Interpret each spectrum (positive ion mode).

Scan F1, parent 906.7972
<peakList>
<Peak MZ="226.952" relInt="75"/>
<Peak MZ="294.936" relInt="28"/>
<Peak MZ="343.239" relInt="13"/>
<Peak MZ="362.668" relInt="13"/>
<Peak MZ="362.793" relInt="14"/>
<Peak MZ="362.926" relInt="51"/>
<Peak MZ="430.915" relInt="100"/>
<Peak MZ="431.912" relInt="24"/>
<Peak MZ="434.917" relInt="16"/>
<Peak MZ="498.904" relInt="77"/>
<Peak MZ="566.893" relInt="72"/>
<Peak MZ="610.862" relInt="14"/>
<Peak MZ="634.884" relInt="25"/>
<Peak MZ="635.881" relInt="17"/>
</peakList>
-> Likely salt cluster ion: C10H15O27S2Na12+. A better scan would help confirm this. (p = 0.67). Retention time: 11.2 min.

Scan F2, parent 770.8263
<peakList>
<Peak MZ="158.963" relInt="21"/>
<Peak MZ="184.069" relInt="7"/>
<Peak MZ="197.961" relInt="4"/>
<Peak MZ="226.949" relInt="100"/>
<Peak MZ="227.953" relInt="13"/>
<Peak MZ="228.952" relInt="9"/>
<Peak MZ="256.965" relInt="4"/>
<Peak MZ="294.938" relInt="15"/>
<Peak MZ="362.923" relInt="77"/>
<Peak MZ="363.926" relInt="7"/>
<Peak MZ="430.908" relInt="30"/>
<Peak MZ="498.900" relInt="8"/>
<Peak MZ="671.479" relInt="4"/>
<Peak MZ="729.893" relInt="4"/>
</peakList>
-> Likely salt cluster ion: C8H13O23S2Na10+. (p = 0.84). Retention time: 11.6 min.

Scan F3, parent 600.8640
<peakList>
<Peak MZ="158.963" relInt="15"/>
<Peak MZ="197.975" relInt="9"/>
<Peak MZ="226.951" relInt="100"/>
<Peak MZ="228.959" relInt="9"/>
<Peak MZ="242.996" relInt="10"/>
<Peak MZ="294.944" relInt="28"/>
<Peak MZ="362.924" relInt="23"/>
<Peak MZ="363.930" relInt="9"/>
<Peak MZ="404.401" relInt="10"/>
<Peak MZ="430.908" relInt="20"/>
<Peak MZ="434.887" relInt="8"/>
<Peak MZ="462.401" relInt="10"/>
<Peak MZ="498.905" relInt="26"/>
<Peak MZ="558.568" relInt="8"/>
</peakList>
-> Likely inorganic or metal-containing ion. A better scan would help confirm this. (p = 0.75). Retention time: 11.7 min.

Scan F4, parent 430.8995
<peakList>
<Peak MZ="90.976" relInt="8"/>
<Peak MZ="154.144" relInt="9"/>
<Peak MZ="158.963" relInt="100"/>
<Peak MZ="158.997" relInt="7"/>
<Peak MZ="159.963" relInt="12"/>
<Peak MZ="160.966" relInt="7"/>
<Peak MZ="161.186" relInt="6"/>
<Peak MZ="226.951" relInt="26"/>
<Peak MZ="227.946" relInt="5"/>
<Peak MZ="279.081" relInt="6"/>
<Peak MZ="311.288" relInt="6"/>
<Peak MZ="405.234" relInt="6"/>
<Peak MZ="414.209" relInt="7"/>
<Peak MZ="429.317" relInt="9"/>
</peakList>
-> Likely inorganic or metal-containing ion. (p = 0.80). Retention time: 12.1 min.

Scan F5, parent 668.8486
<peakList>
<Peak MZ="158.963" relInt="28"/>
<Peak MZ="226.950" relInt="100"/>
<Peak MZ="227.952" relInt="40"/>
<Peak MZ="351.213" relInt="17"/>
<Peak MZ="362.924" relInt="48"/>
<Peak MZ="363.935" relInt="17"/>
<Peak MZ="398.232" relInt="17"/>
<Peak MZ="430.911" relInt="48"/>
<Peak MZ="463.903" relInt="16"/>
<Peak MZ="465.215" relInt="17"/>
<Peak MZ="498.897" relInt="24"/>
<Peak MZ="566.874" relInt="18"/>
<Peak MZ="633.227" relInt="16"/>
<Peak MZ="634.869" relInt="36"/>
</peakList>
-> Likely inorganic or metal-containing ion. A better scan would help confirm this. (p = 0.72). Retention time: 12.2 min.

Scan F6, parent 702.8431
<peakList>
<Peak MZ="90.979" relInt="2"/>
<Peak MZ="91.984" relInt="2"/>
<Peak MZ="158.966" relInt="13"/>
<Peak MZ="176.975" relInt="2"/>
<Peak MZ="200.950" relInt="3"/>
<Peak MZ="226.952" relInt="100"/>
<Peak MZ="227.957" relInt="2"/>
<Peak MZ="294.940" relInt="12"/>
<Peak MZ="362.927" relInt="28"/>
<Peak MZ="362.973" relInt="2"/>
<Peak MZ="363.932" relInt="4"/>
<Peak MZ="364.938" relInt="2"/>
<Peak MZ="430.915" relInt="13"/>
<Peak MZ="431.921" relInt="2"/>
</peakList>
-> Likely salt cluster ion: C7H9N2O21Na9K+. (p = 0.57). Retention time: 12.2 min.

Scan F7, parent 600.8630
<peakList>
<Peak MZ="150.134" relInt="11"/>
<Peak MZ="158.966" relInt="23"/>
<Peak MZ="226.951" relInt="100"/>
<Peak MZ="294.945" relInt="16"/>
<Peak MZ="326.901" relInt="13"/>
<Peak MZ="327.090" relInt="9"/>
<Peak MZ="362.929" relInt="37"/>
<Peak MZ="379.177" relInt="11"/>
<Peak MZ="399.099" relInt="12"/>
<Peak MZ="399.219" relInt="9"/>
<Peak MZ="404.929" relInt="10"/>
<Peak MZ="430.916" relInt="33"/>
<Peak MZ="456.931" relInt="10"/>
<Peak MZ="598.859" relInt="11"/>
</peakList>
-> Likely inorganic or metal-containing ion. A better scan would help confirm this. (p = 0.73). Retention time: 12.2 min.

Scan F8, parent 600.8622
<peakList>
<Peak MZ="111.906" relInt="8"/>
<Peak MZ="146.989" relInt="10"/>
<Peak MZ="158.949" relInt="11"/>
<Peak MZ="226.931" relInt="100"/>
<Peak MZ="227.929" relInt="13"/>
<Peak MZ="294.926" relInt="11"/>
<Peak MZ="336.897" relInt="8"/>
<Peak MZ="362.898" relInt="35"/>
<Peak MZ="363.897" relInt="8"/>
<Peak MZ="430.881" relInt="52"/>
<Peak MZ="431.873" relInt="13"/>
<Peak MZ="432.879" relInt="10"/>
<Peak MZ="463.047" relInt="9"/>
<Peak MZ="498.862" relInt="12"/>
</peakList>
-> Likely inorganic or metal-containing ion. A better scan would help confirm this. (p = 0.75). Retention time: 12.3 min.

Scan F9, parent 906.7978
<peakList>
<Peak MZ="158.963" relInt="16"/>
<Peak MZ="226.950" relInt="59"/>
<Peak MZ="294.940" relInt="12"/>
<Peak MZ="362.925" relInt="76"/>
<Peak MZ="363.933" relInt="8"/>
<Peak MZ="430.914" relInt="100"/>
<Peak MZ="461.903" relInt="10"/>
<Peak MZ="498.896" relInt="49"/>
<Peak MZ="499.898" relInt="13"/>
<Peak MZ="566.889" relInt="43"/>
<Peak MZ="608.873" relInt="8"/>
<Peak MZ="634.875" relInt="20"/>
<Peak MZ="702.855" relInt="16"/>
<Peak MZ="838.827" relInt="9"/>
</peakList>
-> Likely salt cluster ion: C10H15O27S2Na12+. (p = 0.72). Retention time: 12.4 min.

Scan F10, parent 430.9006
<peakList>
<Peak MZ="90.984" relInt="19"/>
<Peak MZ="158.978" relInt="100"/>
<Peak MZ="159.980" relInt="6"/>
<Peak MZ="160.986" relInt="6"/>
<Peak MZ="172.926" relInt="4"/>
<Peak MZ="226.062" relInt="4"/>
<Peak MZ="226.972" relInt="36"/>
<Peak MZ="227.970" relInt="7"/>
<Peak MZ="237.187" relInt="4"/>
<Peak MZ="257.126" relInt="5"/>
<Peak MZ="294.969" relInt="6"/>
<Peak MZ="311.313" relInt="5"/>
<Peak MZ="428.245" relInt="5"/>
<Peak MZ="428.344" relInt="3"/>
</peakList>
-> Likely inorganic or metal-containing ion. A better scan would help confirm this. (p = 0.65). Retention time: 12.6 min.

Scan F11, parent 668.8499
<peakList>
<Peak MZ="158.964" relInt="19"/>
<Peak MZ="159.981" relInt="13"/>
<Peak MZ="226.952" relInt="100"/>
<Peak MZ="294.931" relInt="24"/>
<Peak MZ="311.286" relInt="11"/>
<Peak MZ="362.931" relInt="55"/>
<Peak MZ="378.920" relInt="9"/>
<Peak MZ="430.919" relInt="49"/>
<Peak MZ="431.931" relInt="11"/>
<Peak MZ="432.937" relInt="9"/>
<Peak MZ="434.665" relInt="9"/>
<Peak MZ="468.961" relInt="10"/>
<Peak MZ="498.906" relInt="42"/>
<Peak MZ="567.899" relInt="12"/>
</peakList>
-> Likely inorganic or metal-containing ion. A better scan would help confirm this. (p = 0.75). Retention time: 12.8 min.

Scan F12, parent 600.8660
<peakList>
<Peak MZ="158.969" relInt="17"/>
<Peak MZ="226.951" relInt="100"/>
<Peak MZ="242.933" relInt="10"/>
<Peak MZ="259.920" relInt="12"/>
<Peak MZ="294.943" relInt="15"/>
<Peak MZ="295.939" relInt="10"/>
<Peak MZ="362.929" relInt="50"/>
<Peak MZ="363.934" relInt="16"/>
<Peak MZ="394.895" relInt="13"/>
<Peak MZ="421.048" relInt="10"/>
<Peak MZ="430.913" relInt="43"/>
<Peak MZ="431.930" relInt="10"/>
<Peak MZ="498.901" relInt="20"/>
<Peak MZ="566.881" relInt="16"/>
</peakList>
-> Likely inorganic or metal-containing ion. A better scan would help confirm this. (p = 0.67). Retention time: 12.8 min.

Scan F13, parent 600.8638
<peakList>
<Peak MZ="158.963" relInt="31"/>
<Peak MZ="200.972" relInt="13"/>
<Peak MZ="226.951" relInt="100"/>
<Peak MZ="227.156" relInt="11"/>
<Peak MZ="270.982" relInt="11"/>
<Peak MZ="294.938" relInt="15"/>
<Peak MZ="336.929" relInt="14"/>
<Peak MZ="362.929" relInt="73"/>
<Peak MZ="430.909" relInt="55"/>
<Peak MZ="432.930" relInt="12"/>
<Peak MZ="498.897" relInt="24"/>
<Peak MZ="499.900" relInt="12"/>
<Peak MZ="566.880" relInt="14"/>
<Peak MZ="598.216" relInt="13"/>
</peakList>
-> Likely inorganic or metal-containing ion. A better scan would help confirm this. (p = 0.77). Retention time: 12.8 min.

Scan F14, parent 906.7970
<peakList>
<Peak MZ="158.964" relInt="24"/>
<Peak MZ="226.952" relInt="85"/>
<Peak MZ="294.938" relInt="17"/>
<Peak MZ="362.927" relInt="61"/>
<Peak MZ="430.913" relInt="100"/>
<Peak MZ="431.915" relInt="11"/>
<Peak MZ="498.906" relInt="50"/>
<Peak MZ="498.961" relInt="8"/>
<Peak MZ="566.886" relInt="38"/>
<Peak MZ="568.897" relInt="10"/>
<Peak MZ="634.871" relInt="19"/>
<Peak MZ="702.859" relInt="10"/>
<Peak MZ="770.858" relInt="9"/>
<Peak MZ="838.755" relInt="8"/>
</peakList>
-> Likely salt cluster ion: C10H15O27S2Na12+. (p = 0.72). Retention time: 12.9 min.

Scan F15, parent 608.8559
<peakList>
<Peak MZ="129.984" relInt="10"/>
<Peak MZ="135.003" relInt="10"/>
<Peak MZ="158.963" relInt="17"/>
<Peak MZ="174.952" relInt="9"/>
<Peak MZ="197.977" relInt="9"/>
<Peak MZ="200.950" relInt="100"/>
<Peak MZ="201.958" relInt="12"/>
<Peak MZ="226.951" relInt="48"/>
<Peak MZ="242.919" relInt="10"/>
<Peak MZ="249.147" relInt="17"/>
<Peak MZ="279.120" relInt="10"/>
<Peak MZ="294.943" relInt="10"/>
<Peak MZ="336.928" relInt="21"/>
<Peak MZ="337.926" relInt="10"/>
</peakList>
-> Likely inorganic or metal-containing ion. A better scan would help confirm this. (p = 0.73). Retention time: 13.1 min.

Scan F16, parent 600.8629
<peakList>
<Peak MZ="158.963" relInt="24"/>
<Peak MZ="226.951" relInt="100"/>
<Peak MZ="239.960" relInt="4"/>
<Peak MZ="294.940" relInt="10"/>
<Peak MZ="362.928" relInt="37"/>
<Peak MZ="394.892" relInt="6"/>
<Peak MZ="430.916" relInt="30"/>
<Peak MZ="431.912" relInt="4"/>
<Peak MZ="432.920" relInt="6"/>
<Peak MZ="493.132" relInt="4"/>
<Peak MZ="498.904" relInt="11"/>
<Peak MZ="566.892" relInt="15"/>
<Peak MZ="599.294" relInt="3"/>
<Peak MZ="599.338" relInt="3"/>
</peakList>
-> Likely inorganic or metal-containing ion. (p = 0.80). Retention time: 13.1 min.

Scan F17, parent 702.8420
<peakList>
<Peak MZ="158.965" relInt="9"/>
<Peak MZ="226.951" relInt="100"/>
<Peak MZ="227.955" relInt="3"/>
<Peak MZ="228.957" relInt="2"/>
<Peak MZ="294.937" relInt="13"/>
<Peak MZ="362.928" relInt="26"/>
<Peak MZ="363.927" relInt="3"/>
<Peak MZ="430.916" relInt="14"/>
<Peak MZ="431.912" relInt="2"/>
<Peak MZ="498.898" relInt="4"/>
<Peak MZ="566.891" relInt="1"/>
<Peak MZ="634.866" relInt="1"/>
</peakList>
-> Likely salt cluster ion: C7H9N2O21Na9K+. (p = 0.57). Retention time: 13.1 min.

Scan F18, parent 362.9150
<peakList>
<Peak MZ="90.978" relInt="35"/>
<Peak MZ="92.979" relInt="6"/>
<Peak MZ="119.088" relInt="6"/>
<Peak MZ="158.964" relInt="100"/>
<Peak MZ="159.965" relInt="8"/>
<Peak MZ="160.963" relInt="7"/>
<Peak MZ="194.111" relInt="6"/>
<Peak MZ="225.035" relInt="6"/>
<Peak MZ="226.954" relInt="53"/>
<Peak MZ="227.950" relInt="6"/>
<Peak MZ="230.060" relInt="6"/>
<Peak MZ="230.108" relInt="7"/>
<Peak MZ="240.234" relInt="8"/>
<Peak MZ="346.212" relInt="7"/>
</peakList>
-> Likely inorganic or metal-containing ion. A better scan would help confirm this. (p = 0.51). Retention time: 13.1 min.

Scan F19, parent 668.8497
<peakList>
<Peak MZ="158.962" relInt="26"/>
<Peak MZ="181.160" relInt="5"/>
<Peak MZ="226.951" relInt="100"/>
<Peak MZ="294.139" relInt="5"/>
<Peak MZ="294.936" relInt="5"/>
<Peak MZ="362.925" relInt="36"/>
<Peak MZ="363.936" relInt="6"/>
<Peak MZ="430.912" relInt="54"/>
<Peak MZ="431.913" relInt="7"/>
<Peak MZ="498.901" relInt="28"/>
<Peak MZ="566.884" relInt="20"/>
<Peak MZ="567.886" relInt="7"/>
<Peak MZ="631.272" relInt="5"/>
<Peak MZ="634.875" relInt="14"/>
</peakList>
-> Likely inorganic or metal-containing ion. (p = 0.80). Retention time: 13.2 min.

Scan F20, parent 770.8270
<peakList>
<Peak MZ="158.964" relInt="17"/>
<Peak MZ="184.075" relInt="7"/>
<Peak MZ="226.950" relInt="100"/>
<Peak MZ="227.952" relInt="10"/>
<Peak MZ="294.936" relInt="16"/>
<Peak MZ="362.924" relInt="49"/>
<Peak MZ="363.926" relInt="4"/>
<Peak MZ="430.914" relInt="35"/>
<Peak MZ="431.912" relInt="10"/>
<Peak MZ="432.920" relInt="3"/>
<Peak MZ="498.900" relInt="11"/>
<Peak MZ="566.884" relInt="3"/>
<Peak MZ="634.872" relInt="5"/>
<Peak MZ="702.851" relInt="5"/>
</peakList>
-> Likely salt cluster ion: C8H13O23S2Na10+. (p = 0.84). Retention time: 13.2 min.

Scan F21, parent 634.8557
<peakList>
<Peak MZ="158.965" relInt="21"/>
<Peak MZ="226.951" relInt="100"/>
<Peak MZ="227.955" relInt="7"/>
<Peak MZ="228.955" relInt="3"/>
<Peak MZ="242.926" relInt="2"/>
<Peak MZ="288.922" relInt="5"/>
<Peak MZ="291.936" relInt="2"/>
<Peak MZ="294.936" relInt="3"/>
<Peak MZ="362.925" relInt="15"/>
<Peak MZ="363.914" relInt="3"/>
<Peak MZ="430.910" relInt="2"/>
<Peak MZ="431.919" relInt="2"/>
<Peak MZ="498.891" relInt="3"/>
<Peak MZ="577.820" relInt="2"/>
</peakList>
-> Likely inorganic or metal-containing ion. (p = 0.80). Retention time: 13.2 min.

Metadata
Species: Acropora yongei
Mass spectrometer: maXis
Study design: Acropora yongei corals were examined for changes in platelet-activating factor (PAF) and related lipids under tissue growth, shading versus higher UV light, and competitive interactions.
Extract: 70% methanol
Material: coral tissue extract
Method: C18 UPLC, positive ESI, maXis Q-TOF
Data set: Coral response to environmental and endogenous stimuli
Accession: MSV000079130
